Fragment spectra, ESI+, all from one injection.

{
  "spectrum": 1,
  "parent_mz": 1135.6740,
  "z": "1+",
  "peak_list": [[60.0813,5,"C3H10N+"],[86.0966,21,"C5H12N+"],[104.1071,100,"C5H14NO+"],[105.1104,2],[125.0000,6,"C2H6O4P+"],[184.0736,94,"C5H15NO4P+"],[550.3281,3],[568.3403,15]]
}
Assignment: Tentative composition C60H101N2O14P2+. Class: Glycerophospholipids. Observed at 362 s.

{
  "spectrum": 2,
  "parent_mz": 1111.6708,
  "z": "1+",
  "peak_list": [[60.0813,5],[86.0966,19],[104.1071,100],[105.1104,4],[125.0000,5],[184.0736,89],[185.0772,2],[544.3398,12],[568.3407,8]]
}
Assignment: Low-mass fragments fit 104.1071 C5H14NO+, 86.0966 C5H12N+, 60.0813 C3H10N+. No formula scored well. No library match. Observed at 363 s.

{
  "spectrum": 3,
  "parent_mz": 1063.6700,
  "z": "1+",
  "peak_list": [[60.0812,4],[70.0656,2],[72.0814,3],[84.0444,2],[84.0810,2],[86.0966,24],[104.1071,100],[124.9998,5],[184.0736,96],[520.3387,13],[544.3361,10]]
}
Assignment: Low-mass fragments fit 104.1071 C5H14NO+, 86.0966 C5H12N+. No formula scored well. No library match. Observed at 363 s.

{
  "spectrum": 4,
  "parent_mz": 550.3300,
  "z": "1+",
  "peak_list": [[67.0549,5,"C5H7+"],[71.0736,6],[79.0545,7,"C6H7+"],[81.0703,4,"C6H9+"],[86.0966,100,"C5H12N+"],[91.0546,4,"C7H7+"],[93.0703,7,"C7H9+"],[95.0858,3],[104.1071,47,"C5H14NO+"],[119.0857,5,"C9H11+"],[125.0006,21,"C2H6O4P+"],[163.0162,16,"C5H8O4P+"],[184.0736,34,"C5H15NO4P+"],[199.7838,3],[491.2590,4],[550.3291,40,"C30H49NO6P+ precursor"]]
}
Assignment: Tentative composition C30H49NO6P+. Class: Glycerophospholipids. Observed at 364 s.
Chance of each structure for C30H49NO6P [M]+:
CCC=CCC=CCC=CCC=CCC=CCC=CCCC(=O)OCC1COP(=O)(OCC[N+](C)(C)C)O1 (in silico), p=0.09
not listed, p=0.91

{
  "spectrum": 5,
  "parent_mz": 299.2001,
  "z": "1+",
  "peak_list": [[67.0547,10,"C5H7+"],[79.0546,11,"C6H7+"],[81.0701,10,"C6H9+"],[86.0966,5],[91.0545,15,"C7H7+"],[93.0700,14,"C7H9+"],[95.0855,5,"C7H11+"],[105.0699,17,"C8H9+"],[117.0702,5,"C9H9+"],[119.0858,15,"C9H11+"],[129.0700,20,"C10H9+"],[131.0859,12,"C10H11+"],[133.1015,14,"C10H13+"],[143.0855,21,"C11H11+"],[145.1016,10,"C11H13+"],[155.0859,6,"C12H11+"],[157.1014,14,"C12H13+"],[169.1013,27,"C13H13+"],[171.1167,17,"C13H15+"],[183.1169,26,"C14H15+"],[185.0962,5,"C13H13O+"],[185.1332,10,"C14H17+"],[197.0965,9,"C14H13O+"],[197.1332,11,"C15H17+"],[207.1175,11],[211.1119,6,"C15H15O+ (C5H12O lost)"],[221.1342,9],[223.1487,15,"C17H19+ (C3H8O2 lost)"],[225.1284,6,"C16H17O+ (C4H10O lost)"],[225.1639,50,"C17H21+ (C3H6O2 lost)"],[239.1787,17,"C18H23+ (C2H4O2 lost)"],[249.1643,25,"C19H21+ (CH6O2 lost)"],[267.1745,30,"C19H23O+ (CH4O lost)"],[281.1895,5,"C20H25O+ (H2O lost)"],[282.2791,79],[299.2007,100,"C20H27O2+ precursor"]]
}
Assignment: Composition C20H27O2+; not identified further. This scan alone may not settle the call. Observed at 365 s.

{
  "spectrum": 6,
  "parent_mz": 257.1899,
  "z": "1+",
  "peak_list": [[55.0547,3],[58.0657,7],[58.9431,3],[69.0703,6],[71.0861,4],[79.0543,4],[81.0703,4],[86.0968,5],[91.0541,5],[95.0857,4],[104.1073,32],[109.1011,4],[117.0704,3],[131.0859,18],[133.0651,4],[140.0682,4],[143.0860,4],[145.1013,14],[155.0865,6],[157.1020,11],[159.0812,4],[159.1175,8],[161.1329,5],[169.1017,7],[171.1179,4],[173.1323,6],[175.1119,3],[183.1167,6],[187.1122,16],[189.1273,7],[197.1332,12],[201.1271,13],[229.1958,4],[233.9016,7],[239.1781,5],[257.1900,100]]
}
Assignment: Neutral losses: CO to 229.1958, C4H8 to 201.1271, C5H8 to 189.1273. Low-mass fragments fit 173.1323 C13H17+, 171.1179 C13H15+, 169.1017 C13H13+, 161.1329 C12H17+, 159.1175 C12H15+, 157.1020 C12H13+, 155.0865 C12H11+, 145.1013 C11H13+, 143.0860 C11H11+, 131.0859 C10H11+, 117.0704 C9H9+, 109.1011 C8H13+, 95.0857 C7H11+, 91.0541 C7H7+, 81.0703 C6H9+, 79.0543 C6H7+, 71.0861 C5H11+, 69.0703 C5H9+, 55.0547 C4H7+. No formula scored well. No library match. Observed at 365 s.

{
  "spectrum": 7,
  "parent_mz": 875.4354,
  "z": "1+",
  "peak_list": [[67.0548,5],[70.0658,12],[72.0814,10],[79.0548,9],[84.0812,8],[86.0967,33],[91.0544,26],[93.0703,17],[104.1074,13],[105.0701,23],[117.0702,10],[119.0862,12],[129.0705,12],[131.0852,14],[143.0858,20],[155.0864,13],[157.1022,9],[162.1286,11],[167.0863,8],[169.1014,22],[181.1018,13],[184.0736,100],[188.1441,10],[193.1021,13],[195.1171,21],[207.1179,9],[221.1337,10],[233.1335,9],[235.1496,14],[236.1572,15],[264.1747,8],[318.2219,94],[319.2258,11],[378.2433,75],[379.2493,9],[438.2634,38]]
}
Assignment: Low-mass fragments fit 169.1014 C13H13+, 162.1286 C11H16N+, 155.0864 C12H11+, 143.0858 C11H11+, 131.0852 C10H11+, 129.0705 C10H9+, 119.0862 C9H11+, 117.0702 C9H9+, 105.0701 C8H9+, 104.1074 C5H14NO+, 93.0703 C7H9+, 91.0544 C7H7+, 86.0967 C5H12N+, 84.0812 C5H10N+, 79.0548 C6H7+, 72.0814 C4H10N+, 70.0658 C4H8N+. No formula scored well. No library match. Observed at 366 s.

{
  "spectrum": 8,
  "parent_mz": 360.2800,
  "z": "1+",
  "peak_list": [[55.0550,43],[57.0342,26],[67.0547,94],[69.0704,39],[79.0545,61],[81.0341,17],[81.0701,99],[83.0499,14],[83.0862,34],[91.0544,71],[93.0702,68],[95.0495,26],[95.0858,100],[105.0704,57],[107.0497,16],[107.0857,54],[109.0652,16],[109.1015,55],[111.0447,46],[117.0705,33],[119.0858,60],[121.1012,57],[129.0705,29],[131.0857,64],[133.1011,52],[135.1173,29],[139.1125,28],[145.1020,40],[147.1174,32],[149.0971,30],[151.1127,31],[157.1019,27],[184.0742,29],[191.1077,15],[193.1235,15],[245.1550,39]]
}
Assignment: Low-mass fragments fit 157.1019 C12H13+, 151.1127 C10H15O+, 147.1174 C11H15+, 145.1020 C11H13+, 139.1125 C9H15O+, 135.1173 C10H15+, 133.1011 C10H13+, 131.0857 C10H11+, 129.0705 C10H9+, 121.1012 C9H13+, 119.0858 C9H11+, 117.0705 C9H9+, 111.0447 C6H7O2+, 109.1015 C8H13+, 109.0652 C7H9O+, 107.0857 C8H11+, 107.0497 C7H7O+, 105.0704 C8H9+, 95.0858 C7H11+, 95.0495 C6H7O+, 93.0702 C7H9+, 91.0544 C7H7+, 83.0862 C6H11+, 83.0499 C5H7O+, 81.0701 C6H9+, 81.0341 C5H5O+, 79.0545 C6H7+, 69.0704 C5H9+, 67.0547 C5H7+, 57.0342 C3H5O+, 55.0550 C4H7+. No formula scored well. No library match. Observed at 366 s.

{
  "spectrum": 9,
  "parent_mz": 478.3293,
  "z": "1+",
  "peak_list": [[57.0704,7,"C4H9+"],[67.0546,4,"C5H7+"],[71.0733,6],[71.0857,7,"C5H11+"],[81.0701,6,"C6H9+"],[85.1014,4],[86.0966,98,"C5H12N+"],[95.0856,7,"C7H11+"],[104.1073,4],[109.1013,4,"C8H13+"],[124.9999,24,"C2H6O4P+"],[163.0157,37,"C5H8O4P+"],[181.0264,6,"C5H10O5P+"],[184.0734,17,"C5H15NO4P+"],[306.2785,2],[337.2732,11,"C21H37O3+"],[419.2556,14,"C21H40O6P+ (C3H9N lost)"],[478.3299,100,"C24H49NO6P+ precursor"]]
}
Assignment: Probably LPC 16:0, C24H50NO7P, as [M+H-H2O]+. Observed at 366 s.

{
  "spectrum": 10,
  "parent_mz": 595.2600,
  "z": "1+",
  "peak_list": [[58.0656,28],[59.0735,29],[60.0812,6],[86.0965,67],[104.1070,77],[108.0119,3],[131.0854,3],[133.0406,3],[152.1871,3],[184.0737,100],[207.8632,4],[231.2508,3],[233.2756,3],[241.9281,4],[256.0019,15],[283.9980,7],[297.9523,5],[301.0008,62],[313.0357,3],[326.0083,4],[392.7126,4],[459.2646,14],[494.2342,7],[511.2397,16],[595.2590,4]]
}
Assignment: Low-mass fragments fit 104.1070 C5H14NO+, 86.0965 C5H12N+, 60.0812 C3H10N+, 58.0656 C3H8N+. No formula scored well. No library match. Observed at 367 s.

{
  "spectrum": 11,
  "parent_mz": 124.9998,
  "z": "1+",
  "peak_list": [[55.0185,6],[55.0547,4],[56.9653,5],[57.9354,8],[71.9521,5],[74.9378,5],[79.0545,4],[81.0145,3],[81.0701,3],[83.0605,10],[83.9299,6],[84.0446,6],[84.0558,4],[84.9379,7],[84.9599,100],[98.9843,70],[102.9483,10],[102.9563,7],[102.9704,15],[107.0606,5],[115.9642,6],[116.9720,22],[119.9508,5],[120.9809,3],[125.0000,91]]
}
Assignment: Composition C2H6O4P+; not identified further. May be an in-source fragment. Observed at 367 s.

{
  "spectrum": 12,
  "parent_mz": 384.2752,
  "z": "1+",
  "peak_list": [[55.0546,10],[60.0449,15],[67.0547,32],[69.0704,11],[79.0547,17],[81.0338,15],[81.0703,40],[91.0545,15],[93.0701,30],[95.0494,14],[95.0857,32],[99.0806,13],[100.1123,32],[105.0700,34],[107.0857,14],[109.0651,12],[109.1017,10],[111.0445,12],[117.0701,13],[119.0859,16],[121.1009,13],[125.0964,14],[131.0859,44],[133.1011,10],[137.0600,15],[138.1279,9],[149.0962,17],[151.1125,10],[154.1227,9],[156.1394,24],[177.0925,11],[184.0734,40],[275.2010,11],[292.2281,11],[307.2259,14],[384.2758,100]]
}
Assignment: Low-mass fragments fit 151.1125 C10H15O+, 149.0962 C10H13O+, 138.1279 C9H16N+, 133.1011 C10H13+, 131.0859 C10H11+, 125.0964 C8H13O+, 121.1009 C9H13+, 119.0859 C9H11+, 117.0701 C9H9+, 111.0445 C6H7O2+, 109.1017 C8H13+, 109.0651 C7H9O+, 107.0857 C8H11+, 105.0700 C8H9+, 100.1123 C6H14N+, 99.0806 C6H11O+, 95.0857 C7H11+, 95.0494 C6H7O+, 93.0701 C7H9+, 91.0545 C7H7+, 81.0703 C6H9+, 81.0338 C5H5O+, 79.0547 C6H7+, 69.0704 C5H9+, 67.0547 C5H7+, 60.0449 C2H6NO+, 55.0546 C4H7+. No formula scored well. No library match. Observed at 367 s.

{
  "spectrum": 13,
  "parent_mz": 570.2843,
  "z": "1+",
  "peak_list": [[60.0449,10,"C2H6NO+"],[60.0813,5,"C3H10N+"],[67.0546,13,"C5H7+"],[79.0545,10,"C6H7+"],[81.0701,10,"C6H9+"],[86.0966,17,"C5H12N+"],[88.0395,49,"C3H6NO2+"],[91.0543,14,"C7H7+"],[93.0699,13,"C7H9+"],[95.0856,7,"C7H11+"],[98.9843,18,"H4O4P+"],[104.1071,47,"C5H14NO+"],[105.0699,8,"C8H9+"],[105.1105,9],[106.0500,29,"C3H8NO3+"],[107.0856,6,"C8H11+"],[117.0700,7,"C9H9+"],[119.0857,10,"C9H11+"],[121.1012,4,"C9H13+"],[125.0001,9,"C2H6O4P+"],[129.0702,5,"C10H9+"],[131.0857,9,"C10H11+"],[133.1013,7,"C10H13+"],[143.0857,4],[145.1013,7,"C11H13+"],[155.0107,6,"C3H8O5P+"],[157.1015,4],[159.1171,7,"C12H15+"],[169.1011,3],[171.1169,5,"C13H15+"],[173.0211,6,"C3H10O6P+"],[173.1327,3],[184.0735,100,"C5H15NO4P+"],[185.0770,13],[185.1324,3],[385.2742,19,"C25H37O3+"]]
}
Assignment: A weak lead: LPS 22:6, C28H44NO9P, [M+H]+. Observed at 368 s.

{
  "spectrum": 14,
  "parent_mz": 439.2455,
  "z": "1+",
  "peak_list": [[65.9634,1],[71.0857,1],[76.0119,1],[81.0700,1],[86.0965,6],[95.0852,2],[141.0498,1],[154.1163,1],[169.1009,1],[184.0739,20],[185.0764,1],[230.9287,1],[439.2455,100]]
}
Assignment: Low-mass fragments fit 169.1009 C13H13+, 95.0852 C7H11+, 86.0965 C5H12N+, 81.0700 C6H9+, 71.0857 C5H11+. No formula scored well. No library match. Observed at 368 s.

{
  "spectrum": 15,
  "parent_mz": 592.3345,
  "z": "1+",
  "peak_list": [[60.0813,3],[67.0547,3],[86.0966,23,"C5H12N+"],[91.0544,2],[93.0701,3],[95.0857,2],[104.1071,100,"C5H14NO+"],[105.1106,3],[146.9819,17,"C2H5NaO4P+"],[184.0735,38],[533.2646,19,"C27H43NaO7P+ (C3H9N lost)"],[534.2664,3],[592.3412,3,"C30H52NNaO7P+ precursor"]]
}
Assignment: Probably LPC 22:5, C30H52NO7P, as [M+Na]+. Observed at 370 s.

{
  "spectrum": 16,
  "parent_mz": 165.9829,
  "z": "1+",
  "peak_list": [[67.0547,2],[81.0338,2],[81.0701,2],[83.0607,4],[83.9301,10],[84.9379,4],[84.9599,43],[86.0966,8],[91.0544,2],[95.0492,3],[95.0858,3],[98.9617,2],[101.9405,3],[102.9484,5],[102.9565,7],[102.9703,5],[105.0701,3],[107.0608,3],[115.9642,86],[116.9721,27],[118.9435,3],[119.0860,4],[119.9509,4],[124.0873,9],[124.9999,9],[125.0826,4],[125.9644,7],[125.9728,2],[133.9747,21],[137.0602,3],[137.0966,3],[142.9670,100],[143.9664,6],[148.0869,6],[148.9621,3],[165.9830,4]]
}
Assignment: Reads as inorganic or metal-containing ion. Observed at 370 s.

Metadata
Sample origin: Mus musculus
Instrument: Q Exactive
Preparation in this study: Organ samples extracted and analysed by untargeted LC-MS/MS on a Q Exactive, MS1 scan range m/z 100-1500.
Sex: female
Material: heart
Dataset: ABX 3D Mouse Plates 22-28
Accession: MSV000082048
